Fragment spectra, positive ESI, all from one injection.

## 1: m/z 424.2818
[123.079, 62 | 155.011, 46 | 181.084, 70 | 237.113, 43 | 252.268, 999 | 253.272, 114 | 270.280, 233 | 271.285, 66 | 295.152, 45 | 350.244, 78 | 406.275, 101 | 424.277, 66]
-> A weak lead: LPE O-15:1, C20H42NO6P, [M+H]+. Confidence 0.83. Elutes at 376 s.
Fragment ions: 406.275 = C20H41NO5P+ (H2O lost); 350.244 = C17H37NO4P+ (C3H6O2 lost); 270.280 = C17H36NO+; 252.268 = C17H34N+; 155.011 = C3H8O5P+

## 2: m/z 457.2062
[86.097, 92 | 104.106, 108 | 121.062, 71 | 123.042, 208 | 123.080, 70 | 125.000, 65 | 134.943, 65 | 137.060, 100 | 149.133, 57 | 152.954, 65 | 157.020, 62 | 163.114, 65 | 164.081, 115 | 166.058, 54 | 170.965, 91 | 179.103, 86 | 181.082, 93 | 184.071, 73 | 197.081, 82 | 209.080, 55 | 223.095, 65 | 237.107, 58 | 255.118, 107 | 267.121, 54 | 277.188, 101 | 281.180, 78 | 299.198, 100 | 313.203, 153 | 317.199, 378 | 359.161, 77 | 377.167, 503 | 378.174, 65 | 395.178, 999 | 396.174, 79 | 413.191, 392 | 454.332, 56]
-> Low-mass fragments fit 149.133 C11H17+, 104.106 C5H14NO+, 86.097 C5H12N+. Formula: undetermined. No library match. Elutes at 363 s.

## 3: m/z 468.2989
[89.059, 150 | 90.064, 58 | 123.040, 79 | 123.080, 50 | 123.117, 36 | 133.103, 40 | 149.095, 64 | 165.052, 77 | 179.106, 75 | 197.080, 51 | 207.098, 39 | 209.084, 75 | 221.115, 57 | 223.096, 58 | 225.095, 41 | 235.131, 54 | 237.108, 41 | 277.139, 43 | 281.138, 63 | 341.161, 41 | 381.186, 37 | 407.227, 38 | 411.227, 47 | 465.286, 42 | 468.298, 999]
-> Low-mass fragments fit 133.103 C10H13+, 89.059 C4H9O2+. Formula: undetermined. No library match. Elutes at 409 s.

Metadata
Sample origin: Ceratotherium simum simum
Acquired on: maXis
Preparation in this study: Fecal samples extracted with methanol; C18 reversed-phase UHPLC on Bruker maXis QTOF, positive mode LC-MS/MS.
Method: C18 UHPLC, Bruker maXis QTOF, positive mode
Material: feces
Extract: methanol
Title: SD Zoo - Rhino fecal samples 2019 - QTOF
Keywords: rhino, transition, fecal metabolome
MassIVE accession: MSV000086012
